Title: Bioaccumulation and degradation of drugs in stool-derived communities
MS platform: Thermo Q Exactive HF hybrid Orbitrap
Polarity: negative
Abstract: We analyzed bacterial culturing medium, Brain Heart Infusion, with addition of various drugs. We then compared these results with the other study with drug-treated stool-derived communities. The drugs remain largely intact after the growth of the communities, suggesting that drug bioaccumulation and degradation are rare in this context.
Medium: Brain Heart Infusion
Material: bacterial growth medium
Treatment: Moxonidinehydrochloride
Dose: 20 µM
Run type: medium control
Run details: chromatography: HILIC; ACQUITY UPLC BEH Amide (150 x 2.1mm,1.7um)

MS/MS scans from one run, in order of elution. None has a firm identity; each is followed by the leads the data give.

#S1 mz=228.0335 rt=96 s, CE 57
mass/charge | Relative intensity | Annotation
168.033 | 100.0 | 
184.043 | 83.4 | C8H10NO2S- loss of CO2
150.055 | 57.1 | C8H8NO2- loss of CH2O2S
96.959 | 46.4 | HO4S-
156.048 | 33.5 | C7H10NOS- loss of C2O3
79.956 | 17.3 | 
122.060 | 15.3 | C7H8NO-
228.032 | 14.0 | C9H10NO4S- (precursor)
138.056 | 12.0 | C7H8NO2- loss of C2H2O2S
86.991 | 11.0 | C3H3OS-
125.030 | 8.9 | 
104.095 | 8.2 | 
89.887 | 7.9 | 
57.905 | 7.4 | 
Interpretation: Ion C9H10NO4S-, likely [M-H]- of C9H11NO4S; structure open.

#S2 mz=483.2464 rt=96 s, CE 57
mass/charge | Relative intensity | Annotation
241.119 | 100.0 | C11H17N2O4-
197.129 | 37.4 | C10H17N2O2-
82.029 | 11.8 | C4H4NO-
273.065 | 7.7 | 
141.103 | 7.1 | C7H13N2O-
93.945 | 6.9 | 
139.907 | 6.1 | 
Interpretation: Tentative composition C22H35N4O8-.

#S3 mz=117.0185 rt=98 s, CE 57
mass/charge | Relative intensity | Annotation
73.029 | 100.0 | C3H5O2- loss of CO2
99.925 | 75.1 | 
117.019 | 27.1 | C4H5O4- (precursor)
77.875 | 7.6 | 
52.001 | 6.8 | 
Interpretation: Tentative composition C4H5O4-. A better scan would help confirm this.

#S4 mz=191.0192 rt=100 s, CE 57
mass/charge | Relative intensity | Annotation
111.008 | 100.0 | C5H3O3- loss of CH4O4
102.948 | 94.5 | 
87.008 | 40.8 | C3H3O3-
146.938 | 31.6 | 
85.029 | 27.5 | C4H5O2-
87.925 | 20.6 | 
191.019 | 20.2 | C6H7O7- (precursor)
80.964 | 17.5 | 
123.946 | 9.3 | 
129.018 | 5.0 | C5H5O4- loss of CH2O3
105.935 | 4.6 | 
170.986 | 4.2 | 
57.034 | 3.9 | 
173.009 | 3.7 | 
170.813 | 3.4 | 
51.052 | 3.4 | 
61.988 | 3.4 | 
Interpretation: [M-H]- of C6H8O7, probably Citric acid, O=C(O)CC(O)(CC(=O)O)C(=O)O. Class: Carboxylic acids and derivatives.
Possible structures for C6H8O7 [M-H]- (probability): Citric acid, O=C(O)CC(O)(CC(=O)O)C(=O)O (0.87); none of these (0.13)

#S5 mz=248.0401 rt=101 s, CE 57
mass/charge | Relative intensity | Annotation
112.985 | 100.0 | C2F3O2-
68.995 | 83.6 | CF3-
121.022 | 5.2 | C3H3F2N2O-
227.978 | 4.8 | 
Interpretation: [M+CF3COO]- of C5H5N5, probably Adenine, Nc1nc[nH]c2ncnc1-2. Another ion of the same compound would help confirm this.

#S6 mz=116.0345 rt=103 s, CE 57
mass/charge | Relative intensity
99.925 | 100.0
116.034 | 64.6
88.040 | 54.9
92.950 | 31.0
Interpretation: Composition C4H6NO3-; not identified further. A better scan would help confirm this.

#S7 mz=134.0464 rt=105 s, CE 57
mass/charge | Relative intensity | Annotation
134.046 | 100.0 | C5H4N5- (precursor)
107.035 | 30.8 | C4H3N4- loss of HCN
92.025 | 8.7 | C4H2N3- loss of CH2N2
65.013 | 2.5 | C3HN2- loss of C2H3N3
68.024 | 1.2 | 
84.002 | 0.9 | 
62.005 | 0.8 | 
61.978 | 0.8 | 
Interpretation: [M-H]- of C5H5N5; best candidate, uncertain: Adenine, Nc1nc[nH]c2ncnc1-2. A better scan would help confirm this.
Possible structures for C5H5N5 [M-H]- (probability): Adenine, Nc1nc[nH]c2ncnc1-2 (0.61); none of these (0.39)

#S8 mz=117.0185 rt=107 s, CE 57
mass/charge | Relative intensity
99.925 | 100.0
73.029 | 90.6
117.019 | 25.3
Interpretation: [M-H]- of C4H6O4, probably Succinic acid, O=C(O)CCC(=O)O.

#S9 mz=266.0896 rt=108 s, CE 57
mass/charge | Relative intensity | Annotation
134.046 | 100.0 | C5H4N5- deprotonated adenine
107.036 | 14.3 | 
266.089 | 10.2 | C10H12N5O4- (precursor)
92.025 | 4.9 | C4H2N3-
Interpretation: [M-H]- of C10H13N5O4, probably Adenosine, Nc1ncnc2c1ncn2C1OC(CO)C(O)C1O.
Possible structures for C10H13N5O4 [M-H]- (probability): Adenosine, Nc1ncnc2c1ncn2C1OC(CO)C(O)C1O (0.78); none of these (0.22)

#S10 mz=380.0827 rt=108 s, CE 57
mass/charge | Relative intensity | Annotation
112.985 | 100.0 | C2F3O2-
68.995 | 98.2 | CF3-
127.021 | 15.3 | C3H5F2O3-
55.898 | 14.6 | 
Interpretation: [M+CF3COO]- of C10H13N5O4, probably Adenosine, Nc1ncnc2c1ncn2C1OC(CO)C(O)C1O. Another ion of the same compound would help confirm this.

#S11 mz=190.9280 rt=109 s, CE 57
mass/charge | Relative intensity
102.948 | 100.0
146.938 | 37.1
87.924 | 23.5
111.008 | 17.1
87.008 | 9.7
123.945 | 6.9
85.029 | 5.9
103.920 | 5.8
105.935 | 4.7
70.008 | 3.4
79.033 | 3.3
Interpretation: Reads as inorganic or metal-containing ion.

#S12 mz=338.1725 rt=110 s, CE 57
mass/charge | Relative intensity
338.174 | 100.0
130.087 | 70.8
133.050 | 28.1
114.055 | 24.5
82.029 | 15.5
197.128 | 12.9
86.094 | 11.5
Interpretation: Candidate ion formulas, none certain: C14H29NO6P- (89% of fragment height); C16H24N3O5- (89% of fragment height). Top candidate: [M-H]- of C14H30NO6P. Assuming C14H29NO6P-: peaks explained: 197.128 C8H22O3P-, 130.087 C6H12NO2-, 114.055 C5H8NO2-, 82.029 C4H4NO-.

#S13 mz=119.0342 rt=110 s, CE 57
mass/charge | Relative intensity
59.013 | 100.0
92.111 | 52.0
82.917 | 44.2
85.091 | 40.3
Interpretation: Tentative composition C4H7O4-. Much of the strong signal is not assigned to this ion.

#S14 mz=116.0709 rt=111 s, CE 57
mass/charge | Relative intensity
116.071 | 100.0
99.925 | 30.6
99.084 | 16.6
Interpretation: Tentative composition C5H10NO2-. A better scan would help confirm this.

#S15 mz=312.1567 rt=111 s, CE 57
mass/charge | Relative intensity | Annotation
134.047 | 100.0 | 
312.157 | 31.3 | C14H22N3O5- (precursor)
88.039 | 11.0 | C3H6NO2-
107.035 | 8.8 | C3H7O4-
266.090 | 5.5 | 
223.109 | 4.5 | C11H15N2O3- loss of C3H7NO2
130.087 | 3.8 | 
134.021 | 2.5 | 
134.079 | 2.5 | 
88.034 | 2.5 | 
83.040 | 2.2 | 
Interpretation: Ion C14H22N3O5-, likely [M-H]- of C14H23N3O5; structure open. A better scan would help confirm this. The spectrum may be mixed.
Possible structures for C14H23N3O5 [M-H]- (probability): CCC(C)C(NC(=O)C1CCC(=O)N1)C(=O)NC(C)C(=O)O (in silico) (0.09); CC(C)CC(NC(=O)C1CCC(=O)N1)C(=O)NC(C)C(=O)O (in silico) (0.04); none of these (0.87)

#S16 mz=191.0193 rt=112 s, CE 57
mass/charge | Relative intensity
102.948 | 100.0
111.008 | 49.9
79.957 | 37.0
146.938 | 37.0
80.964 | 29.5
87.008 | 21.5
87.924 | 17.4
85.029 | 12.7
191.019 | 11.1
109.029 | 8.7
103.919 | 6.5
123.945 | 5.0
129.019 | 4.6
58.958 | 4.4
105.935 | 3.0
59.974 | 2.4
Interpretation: Composition C6H7O7-; not identified further. Much of the strong signal is not assigned to this ion. The spectrum may be mixed.
